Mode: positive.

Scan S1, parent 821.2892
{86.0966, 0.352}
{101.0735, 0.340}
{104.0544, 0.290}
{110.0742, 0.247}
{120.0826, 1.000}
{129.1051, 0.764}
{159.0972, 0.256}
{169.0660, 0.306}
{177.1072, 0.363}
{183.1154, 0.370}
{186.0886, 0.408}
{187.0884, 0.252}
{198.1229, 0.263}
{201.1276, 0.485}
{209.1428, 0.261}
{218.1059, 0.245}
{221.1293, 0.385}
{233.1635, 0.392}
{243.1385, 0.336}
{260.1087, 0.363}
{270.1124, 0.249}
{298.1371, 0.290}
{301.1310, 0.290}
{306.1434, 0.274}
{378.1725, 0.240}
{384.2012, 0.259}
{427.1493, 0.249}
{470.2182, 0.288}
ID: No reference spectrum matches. No formula scored well. Fragments with one fitting formula: 86.0966 C5H12N+. Possible markers: 86.0966 (leucine or isoleucine immonium). Retention 306 s.

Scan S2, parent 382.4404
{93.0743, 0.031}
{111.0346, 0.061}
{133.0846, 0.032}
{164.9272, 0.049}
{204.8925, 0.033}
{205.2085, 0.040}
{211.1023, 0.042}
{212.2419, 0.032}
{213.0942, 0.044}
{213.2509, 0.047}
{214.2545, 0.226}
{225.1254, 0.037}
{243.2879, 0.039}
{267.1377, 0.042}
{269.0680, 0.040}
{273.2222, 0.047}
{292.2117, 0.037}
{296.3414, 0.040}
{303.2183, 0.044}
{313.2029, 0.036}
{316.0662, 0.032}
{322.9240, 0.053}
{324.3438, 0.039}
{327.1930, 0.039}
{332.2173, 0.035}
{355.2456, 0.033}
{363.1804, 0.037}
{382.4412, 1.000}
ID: Ion formula probably C26H56N+. A better scan would help confirm this. Retention 493 s.

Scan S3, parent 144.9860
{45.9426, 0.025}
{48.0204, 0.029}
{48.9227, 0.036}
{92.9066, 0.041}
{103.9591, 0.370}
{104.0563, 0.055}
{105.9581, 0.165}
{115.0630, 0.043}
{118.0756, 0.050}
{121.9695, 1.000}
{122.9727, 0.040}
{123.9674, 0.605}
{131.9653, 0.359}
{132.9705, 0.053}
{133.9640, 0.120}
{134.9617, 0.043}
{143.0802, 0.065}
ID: Reads as inorganic or metal-containing ion. Retention 841 s.

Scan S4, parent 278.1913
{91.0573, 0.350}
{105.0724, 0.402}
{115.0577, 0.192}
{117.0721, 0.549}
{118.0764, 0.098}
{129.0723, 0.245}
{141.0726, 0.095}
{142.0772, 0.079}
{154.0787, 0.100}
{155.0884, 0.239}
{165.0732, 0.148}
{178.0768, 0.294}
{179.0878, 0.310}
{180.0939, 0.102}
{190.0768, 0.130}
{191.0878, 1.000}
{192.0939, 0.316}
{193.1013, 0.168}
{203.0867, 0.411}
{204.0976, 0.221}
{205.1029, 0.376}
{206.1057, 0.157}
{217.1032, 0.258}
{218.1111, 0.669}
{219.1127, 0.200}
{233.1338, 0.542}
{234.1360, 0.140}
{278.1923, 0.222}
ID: The ion is C20H24N+. A better scan would help confirm this. Much of the strong signal is not assigned to this ion. Retention 827 s.

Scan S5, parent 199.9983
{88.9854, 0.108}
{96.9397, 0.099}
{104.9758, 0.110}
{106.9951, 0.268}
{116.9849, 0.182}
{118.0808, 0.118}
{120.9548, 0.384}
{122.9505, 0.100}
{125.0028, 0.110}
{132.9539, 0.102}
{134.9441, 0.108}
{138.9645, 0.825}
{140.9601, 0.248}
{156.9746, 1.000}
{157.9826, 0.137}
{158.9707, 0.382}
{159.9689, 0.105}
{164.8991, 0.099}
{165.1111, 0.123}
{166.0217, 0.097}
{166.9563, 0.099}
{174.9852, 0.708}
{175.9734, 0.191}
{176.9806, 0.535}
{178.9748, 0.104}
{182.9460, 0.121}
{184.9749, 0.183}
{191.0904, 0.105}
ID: Reads as inorganic or metal-containing ion. Retention 66 s.

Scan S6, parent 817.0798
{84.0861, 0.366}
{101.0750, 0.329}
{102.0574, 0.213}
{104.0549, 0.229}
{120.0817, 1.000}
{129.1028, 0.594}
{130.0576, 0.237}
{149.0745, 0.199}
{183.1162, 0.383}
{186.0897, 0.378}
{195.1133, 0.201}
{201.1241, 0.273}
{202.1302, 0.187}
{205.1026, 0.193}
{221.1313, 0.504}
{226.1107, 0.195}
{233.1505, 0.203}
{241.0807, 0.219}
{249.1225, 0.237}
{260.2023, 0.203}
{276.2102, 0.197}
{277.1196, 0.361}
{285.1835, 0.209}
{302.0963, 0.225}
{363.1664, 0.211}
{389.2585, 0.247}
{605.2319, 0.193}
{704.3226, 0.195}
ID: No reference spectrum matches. No formula scored well. Fragments with one fitting formula: 129.1028 C6H13N2O+, 120.0817 C8H10N+. Possible markers: 120.0817 (phenylalanine immonium). Retention 312 s.

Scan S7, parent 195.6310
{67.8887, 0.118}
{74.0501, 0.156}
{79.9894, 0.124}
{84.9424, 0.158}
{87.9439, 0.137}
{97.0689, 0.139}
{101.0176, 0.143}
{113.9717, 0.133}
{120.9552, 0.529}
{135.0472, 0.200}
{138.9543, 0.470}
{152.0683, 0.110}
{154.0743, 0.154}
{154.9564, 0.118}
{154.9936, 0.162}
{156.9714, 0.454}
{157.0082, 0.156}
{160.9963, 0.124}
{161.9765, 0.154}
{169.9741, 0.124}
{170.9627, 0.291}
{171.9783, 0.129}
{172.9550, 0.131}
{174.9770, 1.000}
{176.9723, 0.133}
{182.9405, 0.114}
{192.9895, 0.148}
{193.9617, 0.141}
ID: Reads as inorganic or metal-containing ion. Retention 81 s.

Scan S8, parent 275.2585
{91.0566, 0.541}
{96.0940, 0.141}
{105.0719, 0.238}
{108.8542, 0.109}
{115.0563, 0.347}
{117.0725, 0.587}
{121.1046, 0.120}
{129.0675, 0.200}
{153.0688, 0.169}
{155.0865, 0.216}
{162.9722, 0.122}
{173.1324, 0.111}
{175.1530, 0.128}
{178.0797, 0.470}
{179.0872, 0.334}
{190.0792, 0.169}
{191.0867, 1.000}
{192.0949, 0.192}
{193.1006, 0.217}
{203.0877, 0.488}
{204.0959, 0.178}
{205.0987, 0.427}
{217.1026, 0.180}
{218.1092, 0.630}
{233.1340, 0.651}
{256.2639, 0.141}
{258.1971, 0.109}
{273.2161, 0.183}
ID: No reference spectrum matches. No formula scored well. Retention 504 s.

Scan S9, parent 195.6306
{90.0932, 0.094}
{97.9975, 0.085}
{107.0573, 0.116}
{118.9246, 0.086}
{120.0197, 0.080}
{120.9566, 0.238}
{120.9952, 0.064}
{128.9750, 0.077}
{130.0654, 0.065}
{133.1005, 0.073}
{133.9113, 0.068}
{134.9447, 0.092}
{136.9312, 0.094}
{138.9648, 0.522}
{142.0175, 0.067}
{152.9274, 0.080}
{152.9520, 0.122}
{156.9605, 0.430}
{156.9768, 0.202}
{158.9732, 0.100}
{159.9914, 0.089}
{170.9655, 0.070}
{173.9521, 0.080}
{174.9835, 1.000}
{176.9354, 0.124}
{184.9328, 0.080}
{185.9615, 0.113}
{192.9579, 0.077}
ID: Reads as inorganic or metal-containing ion. Retention 118 s.

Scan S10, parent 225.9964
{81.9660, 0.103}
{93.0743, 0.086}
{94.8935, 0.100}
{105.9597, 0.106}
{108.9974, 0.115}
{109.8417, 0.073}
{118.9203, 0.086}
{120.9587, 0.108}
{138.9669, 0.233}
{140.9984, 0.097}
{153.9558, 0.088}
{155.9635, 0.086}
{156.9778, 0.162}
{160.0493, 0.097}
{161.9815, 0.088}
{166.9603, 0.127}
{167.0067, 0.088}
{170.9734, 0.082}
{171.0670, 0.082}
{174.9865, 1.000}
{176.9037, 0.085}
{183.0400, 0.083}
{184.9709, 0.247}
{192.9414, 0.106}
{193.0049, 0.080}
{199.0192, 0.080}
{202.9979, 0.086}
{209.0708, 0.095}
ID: Reads as inorganic or metal-containing ion. Retention 165 s.

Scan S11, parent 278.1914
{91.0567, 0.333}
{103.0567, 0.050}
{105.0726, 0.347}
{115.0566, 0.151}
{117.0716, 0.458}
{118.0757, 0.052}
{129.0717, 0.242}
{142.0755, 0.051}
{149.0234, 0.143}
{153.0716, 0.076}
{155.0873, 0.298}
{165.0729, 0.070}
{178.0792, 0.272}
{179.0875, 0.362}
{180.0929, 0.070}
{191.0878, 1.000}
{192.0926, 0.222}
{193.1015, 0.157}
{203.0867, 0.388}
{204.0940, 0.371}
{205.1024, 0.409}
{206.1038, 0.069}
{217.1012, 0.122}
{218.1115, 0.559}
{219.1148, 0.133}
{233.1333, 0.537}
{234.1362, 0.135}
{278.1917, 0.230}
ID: The ion is C20H24N+. A better scan would help confirm this. Retention 634 s.

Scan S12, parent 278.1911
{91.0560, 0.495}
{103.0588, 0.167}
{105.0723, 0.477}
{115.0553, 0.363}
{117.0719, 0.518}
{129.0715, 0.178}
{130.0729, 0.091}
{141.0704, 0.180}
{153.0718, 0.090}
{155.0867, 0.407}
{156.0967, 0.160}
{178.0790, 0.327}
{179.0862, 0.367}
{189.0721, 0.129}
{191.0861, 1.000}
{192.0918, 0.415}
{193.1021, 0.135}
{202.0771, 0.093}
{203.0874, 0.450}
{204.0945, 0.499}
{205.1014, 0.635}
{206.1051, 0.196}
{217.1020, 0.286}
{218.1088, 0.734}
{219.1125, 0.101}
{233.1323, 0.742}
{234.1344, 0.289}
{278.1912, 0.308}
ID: The ion is C20H24N+. A better scan would help confirm this. Retention 763 s.

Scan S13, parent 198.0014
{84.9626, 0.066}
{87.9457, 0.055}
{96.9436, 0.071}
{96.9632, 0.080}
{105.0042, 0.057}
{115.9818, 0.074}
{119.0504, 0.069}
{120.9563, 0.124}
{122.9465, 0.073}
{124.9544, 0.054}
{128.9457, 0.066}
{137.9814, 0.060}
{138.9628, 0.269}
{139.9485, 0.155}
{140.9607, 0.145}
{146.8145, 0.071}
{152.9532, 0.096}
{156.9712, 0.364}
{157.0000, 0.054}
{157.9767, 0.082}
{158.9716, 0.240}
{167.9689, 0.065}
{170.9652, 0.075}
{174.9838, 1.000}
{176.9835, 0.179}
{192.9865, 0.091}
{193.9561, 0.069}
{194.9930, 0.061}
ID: Reads as inorganic or metal-containing ion. Retention 147 s.

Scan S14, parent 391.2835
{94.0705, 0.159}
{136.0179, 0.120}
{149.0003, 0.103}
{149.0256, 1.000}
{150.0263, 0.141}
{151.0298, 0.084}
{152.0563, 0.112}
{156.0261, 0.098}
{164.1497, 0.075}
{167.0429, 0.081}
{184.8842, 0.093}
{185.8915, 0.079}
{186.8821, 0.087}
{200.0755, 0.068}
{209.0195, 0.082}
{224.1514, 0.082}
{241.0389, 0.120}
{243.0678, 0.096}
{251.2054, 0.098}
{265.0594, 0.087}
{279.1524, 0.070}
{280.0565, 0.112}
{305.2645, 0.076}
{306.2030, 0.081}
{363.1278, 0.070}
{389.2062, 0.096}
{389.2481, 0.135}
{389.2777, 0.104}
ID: Ion formula probably C22H40NaO4+. A better scan would help confirm this. Much of the strong signal is not assigned to this ion. Retention 556 s.

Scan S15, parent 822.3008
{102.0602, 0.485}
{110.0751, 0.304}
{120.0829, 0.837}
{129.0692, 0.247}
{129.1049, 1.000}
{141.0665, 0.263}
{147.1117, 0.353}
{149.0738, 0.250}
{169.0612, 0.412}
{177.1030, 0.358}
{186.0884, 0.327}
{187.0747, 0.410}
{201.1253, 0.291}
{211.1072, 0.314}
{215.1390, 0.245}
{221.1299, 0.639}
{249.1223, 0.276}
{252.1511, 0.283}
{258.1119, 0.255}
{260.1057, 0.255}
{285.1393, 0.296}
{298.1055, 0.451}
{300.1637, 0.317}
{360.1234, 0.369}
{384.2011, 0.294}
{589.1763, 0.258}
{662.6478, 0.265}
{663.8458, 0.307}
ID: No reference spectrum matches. No formula scored well. Fragments with one fitting formula: 141.0665 C6H9N2O2+. Retention 282 s.

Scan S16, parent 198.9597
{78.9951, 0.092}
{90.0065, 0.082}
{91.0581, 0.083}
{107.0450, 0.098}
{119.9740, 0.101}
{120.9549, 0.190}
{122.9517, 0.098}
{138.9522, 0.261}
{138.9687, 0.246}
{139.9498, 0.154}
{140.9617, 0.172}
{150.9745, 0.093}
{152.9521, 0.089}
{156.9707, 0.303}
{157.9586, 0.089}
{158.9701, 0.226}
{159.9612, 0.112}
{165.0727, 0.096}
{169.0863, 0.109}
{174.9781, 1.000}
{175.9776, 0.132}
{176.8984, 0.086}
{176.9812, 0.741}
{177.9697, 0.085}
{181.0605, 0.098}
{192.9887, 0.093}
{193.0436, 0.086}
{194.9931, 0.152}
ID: Reads as inorganic or metal-containing ion. Retention 187 s.

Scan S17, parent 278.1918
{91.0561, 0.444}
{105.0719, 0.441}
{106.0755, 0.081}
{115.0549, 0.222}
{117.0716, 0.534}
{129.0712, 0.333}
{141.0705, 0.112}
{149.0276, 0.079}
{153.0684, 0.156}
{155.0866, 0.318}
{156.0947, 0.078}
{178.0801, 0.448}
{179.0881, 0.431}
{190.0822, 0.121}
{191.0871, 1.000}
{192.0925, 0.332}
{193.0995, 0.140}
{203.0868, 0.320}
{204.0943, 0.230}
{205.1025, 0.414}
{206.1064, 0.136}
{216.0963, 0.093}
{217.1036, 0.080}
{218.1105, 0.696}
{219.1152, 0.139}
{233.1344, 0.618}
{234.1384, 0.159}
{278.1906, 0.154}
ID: The ion is C20H24N+. A better scan would help confirm this. Retention 700 s.
Peaks:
  278.1906: precursor
  233.1344: C18H17+ (C2H7N lost)
  218.1105: C17H14+•
  205.1025: C16H13+ (C4H11N lost)
  204.0943: C16H12+•
  191.0871: C15H11+ (C5H13N lost)
  155.0866: C12H11+
  141.0705: C11H9+
  129.0712: C10H9+
  117.0716: C9H9+
  115.0549: C9H7+

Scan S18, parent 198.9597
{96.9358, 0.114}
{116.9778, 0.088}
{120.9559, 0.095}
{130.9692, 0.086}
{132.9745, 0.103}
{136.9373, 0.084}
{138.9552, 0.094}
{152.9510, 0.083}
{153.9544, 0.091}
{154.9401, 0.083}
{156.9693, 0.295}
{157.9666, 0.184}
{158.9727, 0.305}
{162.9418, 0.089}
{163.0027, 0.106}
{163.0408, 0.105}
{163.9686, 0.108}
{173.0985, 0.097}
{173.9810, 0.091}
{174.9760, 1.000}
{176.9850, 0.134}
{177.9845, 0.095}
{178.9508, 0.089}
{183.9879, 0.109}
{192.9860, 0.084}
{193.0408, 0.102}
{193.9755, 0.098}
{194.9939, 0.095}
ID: Reads as inorganic or metal-containing ion. Retention 241 s.

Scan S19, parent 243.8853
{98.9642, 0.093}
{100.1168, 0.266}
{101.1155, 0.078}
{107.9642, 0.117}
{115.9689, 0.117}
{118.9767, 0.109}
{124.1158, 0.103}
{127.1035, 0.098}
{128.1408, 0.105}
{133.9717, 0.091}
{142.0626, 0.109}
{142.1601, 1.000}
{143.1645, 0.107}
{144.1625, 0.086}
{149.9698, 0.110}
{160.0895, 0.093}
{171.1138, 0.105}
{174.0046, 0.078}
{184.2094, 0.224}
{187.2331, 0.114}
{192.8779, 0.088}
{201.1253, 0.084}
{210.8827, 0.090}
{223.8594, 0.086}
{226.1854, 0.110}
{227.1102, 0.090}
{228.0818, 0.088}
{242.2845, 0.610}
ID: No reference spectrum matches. No formula scored well. Retention 728 s.

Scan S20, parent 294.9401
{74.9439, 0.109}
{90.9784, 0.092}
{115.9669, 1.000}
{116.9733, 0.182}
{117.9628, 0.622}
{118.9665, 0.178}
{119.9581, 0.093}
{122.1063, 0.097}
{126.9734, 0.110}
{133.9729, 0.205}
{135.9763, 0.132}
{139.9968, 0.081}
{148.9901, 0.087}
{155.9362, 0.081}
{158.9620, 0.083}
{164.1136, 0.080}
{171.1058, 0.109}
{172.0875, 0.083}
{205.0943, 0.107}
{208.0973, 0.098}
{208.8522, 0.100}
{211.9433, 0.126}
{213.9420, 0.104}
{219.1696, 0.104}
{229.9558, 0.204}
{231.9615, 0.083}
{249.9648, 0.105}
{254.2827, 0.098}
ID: Reads as inorganic or metal-containing ion. Retention 784 s.

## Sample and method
Mass spectrometer: maXis
This injection: run type: blank; method: C18 reverse phase, positive ESI LC-MS/MS
Accession: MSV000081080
